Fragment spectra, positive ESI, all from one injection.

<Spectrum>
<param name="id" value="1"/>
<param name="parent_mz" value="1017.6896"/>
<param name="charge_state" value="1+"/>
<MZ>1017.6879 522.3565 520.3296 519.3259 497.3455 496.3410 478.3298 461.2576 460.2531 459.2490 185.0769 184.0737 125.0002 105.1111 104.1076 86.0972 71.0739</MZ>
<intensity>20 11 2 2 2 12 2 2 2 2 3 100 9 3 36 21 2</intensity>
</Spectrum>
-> By mass alone: 104.1076 C5H14NO+, 86.0972 C5H12N+. No formula scored well. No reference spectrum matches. Observed at 229 s.

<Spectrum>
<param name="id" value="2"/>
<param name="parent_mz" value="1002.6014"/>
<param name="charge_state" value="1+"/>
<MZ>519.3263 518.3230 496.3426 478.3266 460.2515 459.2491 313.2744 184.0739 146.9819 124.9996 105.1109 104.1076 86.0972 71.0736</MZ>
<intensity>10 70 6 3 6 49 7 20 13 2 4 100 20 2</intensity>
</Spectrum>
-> By mass alone: 104.1076 C5H14NO+, 86.0972 C5H12N+. No formula scored well. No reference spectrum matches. Observed at 228 s.

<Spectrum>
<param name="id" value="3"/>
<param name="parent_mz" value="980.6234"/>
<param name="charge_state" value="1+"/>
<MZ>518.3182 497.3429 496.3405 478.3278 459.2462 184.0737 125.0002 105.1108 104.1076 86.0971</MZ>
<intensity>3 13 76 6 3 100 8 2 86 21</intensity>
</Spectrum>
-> By mass alone: 104.1076 C5H14NO+, 86.0971 C5H12N+. No formula scored well. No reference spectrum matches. Observed at 230 s.

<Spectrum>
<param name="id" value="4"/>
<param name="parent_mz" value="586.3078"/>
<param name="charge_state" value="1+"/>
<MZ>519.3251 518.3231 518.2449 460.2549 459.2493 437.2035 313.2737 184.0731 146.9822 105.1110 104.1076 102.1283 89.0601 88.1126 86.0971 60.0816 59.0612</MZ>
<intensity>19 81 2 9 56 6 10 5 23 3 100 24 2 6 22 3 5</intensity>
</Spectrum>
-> By mass alone: 104.1076 C5H14NO+, 102.1283 C6H16N+, 88.1126 C5H14N+, 86.0971 C5H12N+. No formula scored well. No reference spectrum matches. Observed at 228 s.

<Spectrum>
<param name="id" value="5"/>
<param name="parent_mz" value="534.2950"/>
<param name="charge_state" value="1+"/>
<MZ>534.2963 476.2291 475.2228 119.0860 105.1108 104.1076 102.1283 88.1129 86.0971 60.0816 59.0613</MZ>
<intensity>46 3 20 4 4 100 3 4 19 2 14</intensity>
<assignment>"C24H50KNO7P+ (precursor)" "" "C21H41KO7P+" "" "" "C5H14NO+" "" "" "C5H12N+" "" ""</assignment>
</Spectrum>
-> Likely the lipid LPC 16:0 (C24H50NO7P, [M+K]+). Observed at 228 s.

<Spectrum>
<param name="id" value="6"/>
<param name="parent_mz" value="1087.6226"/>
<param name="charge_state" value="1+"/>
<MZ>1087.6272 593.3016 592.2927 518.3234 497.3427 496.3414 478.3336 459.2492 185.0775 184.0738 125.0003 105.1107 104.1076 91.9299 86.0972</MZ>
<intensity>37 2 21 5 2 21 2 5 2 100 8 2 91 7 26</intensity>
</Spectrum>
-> By mass alone: 104.1076 C5H14NO+, 86.0972 C5H12N+. No formula scored well. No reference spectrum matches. Observed at 231 s.

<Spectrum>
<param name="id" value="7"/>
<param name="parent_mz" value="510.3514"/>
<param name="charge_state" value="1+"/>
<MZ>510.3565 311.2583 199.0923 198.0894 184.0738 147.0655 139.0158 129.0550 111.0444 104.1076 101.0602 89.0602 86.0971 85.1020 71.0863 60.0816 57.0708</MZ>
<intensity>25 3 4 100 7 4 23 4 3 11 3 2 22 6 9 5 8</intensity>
<assignment>"C25H53NO7P+ (precursor)" "" "" "C6H17NO4P+" "" "" "C3H8O4P+" "C6H9O3+" "" "C5H14NO+" "" "" "C5H12N+" "C6H13+" "C5H11+" "C3H10N+" "C4H9+"</assignment>
</Spectrum>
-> Best ion formula, uncertain: C25H53NO7P+. Observed at 232 s.
Structure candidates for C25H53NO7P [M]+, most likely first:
CCCCCCCCCCCCCCCC(=O)OCC(O)COP(=O)(OC)OCC[N+](C)(C)C 0.33
none of these 0.67

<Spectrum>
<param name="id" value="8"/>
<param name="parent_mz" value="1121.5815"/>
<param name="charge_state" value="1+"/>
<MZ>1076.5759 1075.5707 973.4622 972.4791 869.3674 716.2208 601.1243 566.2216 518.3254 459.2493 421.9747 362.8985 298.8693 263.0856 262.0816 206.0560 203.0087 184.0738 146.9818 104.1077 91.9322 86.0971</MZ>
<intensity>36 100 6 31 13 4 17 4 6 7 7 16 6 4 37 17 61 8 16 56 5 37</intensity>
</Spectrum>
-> By mass alone: 104.1077 C5H14NO+, 86.0971 C5H12N+. No formula scored well. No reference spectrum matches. Observed at 232 s.

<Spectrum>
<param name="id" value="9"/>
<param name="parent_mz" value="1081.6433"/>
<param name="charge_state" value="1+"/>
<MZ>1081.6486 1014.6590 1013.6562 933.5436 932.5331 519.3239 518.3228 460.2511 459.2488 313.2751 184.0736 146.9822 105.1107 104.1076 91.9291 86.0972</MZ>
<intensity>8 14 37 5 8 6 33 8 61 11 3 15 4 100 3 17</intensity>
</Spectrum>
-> By mass alone: 104.1076 C5H14NO+, 86.0972 C5H12N+. No formula scored well. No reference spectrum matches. Observed at 229 s.

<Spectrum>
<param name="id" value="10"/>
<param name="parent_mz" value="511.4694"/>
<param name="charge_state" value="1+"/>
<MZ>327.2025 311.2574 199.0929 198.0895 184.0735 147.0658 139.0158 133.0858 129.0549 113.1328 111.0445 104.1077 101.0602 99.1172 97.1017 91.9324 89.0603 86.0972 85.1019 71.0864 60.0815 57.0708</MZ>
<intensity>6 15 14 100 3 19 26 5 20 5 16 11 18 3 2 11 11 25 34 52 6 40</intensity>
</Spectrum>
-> By mass alone: 104.1077 C5H14NO+, 89.0603 C4H9O2+, 86.0972 C5H12N+, 85.1019 C6H13+, 71.0864 C5H11+, 60.0815 C3H10N+, 57.0708 C4H9+. No formula scored well. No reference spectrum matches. Observed at 229 s.

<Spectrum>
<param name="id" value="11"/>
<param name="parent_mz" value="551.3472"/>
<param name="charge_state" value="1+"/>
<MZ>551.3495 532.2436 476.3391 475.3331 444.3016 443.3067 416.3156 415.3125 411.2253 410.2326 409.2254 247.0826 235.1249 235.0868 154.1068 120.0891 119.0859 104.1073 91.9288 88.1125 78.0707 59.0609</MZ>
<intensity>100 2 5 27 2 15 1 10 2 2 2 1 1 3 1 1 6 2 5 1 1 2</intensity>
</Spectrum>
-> By mass alone: 119.0859 C9H11+, 104.1073 C5H14NO+, 88.1125 C5H14N+, 59.0609 C2H7N2+. No formula scored well. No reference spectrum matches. Observed at 231 s.

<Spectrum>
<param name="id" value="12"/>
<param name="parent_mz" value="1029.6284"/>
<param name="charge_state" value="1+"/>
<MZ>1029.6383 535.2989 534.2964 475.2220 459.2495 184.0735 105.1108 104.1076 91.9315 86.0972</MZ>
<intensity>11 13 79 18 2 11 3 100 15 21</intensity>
<assignment>"C48H100KN2O14P2+ (precursor)" "" "" "" "" "" "" "C5H14NO+" "" "C5H12N+"</assignment>
</Spectrum>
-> Best ion formula, uncertain: C48H100KN2O14P2+. Another ion of the same compound would help confirm this. Observed at 230 s.

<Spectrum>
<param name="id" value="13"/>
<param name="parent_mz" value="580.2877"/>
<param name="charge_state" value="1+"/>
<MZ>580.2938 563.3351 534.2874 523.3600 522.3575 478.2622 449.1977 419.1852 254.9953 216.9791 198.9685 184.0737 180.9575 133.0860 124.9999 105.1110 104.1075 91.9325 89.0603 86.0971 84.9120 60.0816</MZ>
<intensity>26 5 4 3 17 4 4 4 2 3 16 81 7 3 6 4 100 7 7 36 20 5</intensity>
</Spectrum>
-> By mass alone: 104.1075 C5H14NO+, 89.0603 C4H9O2+, 86.0971 C5H12N+, 60.0816 C3H10N+. No formula scored well. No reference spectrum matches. Observed at 230 s.

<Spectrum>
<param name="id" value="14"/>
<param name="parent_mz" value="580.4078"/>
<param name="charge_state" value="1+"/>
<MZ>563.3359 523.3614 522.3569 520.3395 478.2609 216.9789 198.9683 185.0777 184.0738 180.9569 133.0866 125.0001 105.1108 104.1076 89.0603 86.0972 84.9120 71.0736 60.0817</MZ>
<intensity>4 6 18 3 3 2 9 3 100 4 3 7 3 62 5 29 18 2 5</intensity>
<assignment>"" "" "C26H53NO7P+" "" "" "" "" "" "" "" "" "" "" "C5H14NO+" "" "C5H12N+" "" "" "C3H10N+"</assignment>
</Spectrum>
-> Best ion formula, uncertain: C28H59N3O7P+. Observed at 229 s.

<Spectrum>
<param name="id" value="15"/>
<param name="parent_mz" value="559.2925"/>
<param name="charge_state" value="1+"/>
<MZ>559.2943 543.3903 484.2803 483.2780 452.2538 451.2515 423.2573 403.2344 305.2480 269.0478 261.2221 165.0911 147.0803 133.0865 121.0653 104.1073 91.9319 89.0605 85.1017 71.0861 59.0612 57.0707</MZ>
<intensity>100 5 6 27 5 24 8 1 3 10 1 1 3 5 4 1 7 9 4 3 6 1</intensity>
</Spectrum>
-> By mass alone: 89.0605 C4H9O2+, 85.1017 C6H13+, 71.0861 C5H11+, 59.0612 C2H7N2+. No formula scored well. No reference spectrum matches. Observed at 229 s.

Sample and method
Species: Homo sapiens
Mass spectrometer: Q-Exactive
Preparation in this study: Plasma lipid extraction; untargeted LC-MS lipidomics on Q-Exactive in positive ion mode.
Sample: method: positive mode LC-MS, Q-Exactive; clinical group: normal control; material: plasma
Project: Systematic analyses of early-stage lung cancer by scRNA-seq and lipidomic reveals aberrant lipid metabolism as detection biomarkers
